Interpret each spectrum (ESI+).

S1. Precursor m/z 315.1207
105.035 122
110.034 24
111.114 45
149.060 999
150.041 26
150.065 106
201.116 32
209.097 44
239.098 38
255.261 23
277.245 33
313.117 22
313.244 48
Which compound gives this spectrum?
[M+H]+ of C18H18O5, probably Diethylene glycol dibenzoate, O=C(OCCOCCOC(=O)c1ccccc1)c1ccccc1. A better scan would help confirm this. Estimated probability 0.87. Elutes at 421 s.
Chance of each structure for C18H18O5 [M+H]+: Diethylene glycol dibenzoate, O=C(OCCOCCOC(=O)c1ccccc1)c1ccccc1 87%; something else 13%
Fragment ions: 105.035 = C7H5O+ benzoyl; 149.060 = C9H9O2+; 209.097 = C15H13O+

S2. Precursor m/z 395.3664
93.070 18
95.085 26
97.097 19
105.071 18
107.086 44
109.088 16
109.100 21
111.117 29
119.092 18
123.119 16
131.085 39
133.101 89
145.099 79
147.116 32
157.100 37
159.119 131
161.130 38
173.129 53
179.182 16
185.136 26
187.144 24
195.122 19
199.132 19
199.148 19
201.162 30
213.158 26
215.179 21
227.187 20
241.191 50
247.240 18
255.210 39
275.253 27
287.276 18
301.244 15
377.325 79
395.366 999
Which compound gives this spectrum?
Best ion formula, uncertain: C29H47+. A better scan would help confirm this. Elutes at 420 s.

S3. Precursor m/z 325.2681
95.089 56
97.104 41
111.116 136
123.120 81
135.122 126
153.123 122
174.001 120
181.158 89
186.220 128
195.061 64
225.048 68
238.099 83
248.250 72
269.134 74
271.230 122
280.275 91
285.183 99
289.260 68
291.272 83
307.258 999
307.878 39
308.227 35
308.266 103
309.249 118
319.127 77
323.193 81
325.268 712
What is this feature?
Neutral losses: H2O to 307.258. Fragments with one fitting formula: 111.116 C8H15+. Elutes at 418 s.

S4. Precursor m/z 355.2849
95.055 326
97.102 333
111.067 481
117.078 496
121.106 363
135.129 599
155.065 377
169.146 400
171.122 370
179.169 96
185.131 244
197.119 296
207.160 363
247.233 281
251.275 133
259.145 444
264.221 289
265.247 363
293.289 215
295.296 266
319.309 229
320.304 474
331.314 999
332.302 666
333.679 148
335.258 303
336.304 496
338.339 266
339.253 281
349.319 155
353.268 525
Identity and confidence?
Neutral losses: HCl to 319.309, C3H9NO2 to 264.221. Fragments with one fitting formula: 97.102 C7H13+. Elutes at 437 s.

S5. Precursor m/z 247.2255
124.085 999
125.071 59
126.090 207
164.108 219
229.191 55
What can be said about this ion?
Best ion formula, uncertain: C14H31O3+. This ion alone may not settle the call. Much of the strong signal is not assigned to this ion. Elutes at 417 s.

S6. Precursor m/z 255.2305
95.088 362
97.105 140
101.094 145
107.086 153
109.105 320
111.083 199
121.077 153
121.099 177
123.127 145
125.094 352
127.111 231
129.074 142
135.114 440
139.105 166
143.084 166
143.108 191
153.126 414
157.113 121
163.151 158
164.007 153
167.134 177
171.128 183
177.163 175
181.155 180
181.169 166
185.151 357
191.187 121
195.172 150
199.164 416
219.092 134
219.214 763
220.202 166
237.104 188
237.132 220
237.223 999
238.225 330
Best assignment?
The ion is C16H31O2+. Much of the strong signal is not assigned to this ion. Elutes at 428 s.

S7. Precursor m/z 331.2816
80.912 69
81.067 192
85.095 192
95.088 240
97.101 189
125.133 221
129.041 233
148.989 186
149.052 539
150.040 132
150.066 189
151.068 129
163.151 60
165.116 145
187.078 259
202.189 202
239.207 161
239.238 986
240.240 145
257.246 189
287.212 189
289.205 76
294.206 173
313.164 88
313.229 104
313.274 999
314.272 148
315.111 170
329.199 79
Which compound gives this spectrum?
A weak lead: MG 16:0, C19H38O4, [M+H]+. Much of the strong signal is not assigned to this ion. Elutes at 431 s.

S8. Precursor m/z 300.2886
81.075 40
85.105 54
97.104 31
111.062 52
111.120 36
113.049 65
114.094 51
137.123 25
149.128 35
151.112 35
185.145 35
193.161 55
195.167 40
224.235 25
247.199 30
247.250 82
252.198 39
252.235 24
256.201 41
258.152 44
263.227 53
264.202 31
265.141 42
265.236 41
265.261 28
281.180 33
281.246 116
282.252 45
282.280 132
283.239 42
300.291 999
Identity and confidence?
Best ion formula, uncertain: C18H38NO2+. Elutes at 433 s.

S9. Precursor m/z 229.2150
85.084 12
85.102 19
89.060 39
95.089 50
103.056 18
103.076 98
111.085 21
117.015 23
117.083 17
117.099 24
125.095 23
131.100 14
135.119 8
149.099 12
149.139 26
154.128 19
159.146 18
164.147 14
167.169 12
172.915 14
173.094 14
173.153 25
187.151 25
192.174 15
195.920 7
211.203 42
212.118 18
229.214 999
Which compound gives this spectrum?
Likely formula C14H28O2 ([M+H]+, ion C14H29O2+). Elutes at 416 s.

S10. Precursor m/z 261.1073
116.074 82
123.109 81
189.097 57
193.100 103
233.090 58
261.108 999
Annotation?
Best ion formula, uncertain: C13H18NaO4+. This ion alone may not settle the call. Elutes at 418 s.

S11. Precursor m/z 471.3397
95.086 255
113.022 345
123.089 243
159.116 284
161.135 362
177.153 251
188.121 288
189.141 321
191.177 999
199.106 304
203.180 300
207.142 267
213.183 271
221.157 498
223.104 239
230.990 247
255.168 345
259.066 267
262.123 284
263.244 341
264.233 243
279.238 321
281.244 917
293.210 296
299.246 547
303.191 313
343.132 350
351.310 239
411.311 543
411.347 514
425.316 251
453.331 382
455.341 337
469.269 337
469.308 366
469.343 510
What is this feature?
Best ion formula, uncertain: C30H47O4+. A better scan would help confirm this. Elutes at 436 s.

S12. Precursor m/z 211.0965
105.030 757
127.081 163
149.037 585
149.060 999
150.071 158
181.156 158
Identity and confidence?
The ion is C11H15O4+. A better scan would help confirm this. Elutes at 428 s.

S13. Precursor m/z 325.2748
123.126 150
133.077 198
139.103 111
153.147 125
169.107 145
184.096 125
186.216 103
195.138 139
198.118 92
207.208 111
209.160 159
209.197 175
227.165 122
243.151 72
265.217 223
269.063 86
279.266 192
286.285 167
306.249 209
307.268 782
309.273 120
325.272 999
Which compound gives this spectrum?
Best ion formula, uncertain: C20H37O3+. A better scan would help confirm this. Elutes at 419 s.

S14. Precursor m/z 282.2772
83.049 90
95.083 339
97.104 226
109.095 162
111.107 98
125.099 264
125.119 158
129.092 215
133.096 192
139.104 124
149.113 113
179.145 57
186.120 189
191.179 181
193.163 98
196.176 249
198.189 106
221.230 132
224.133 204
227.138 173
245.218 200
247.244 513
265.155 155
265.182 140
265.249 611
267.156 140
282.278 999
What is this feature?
Best ion formula, uncertain: C18H36NO+. Much of the strong signal is not assigned to this ion. Elutes at 435 s.

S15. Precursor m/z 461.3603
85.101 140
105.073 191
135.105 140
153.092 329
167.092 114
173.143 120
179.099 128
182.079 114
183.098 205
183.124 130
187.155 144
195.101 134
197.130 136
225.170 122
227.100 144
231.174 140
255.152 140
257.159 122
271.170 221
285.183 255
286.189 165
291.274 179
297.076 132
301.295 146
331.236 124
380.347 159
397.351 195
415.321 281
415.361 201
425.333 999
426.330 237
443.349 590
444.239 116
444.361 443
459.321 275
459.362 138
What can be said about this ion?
Best ion formula, uncertain: C29H49O4+. Elutes at 431 s.

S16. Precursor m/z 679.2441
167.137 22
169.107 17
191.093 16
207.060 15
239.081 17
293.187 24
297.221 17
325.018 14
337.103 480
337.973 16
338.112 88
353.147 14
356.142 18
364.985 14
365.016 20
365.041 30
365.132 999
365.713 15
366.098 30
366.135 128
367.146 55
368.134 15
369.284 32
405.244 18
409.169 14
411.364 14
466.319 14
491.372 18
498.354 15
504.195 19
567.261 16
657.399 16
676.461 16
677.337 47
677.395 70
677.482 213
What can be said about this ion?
No annotation. Elutes at 428 s.

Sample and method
Source given for the study: environmental samples
MS platform: maXis
Treatment: cadaver decomposition
Setting: semi-arid steppe facility
Method: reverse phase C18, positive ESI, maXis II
Material: soil swab near human cadaver
Study: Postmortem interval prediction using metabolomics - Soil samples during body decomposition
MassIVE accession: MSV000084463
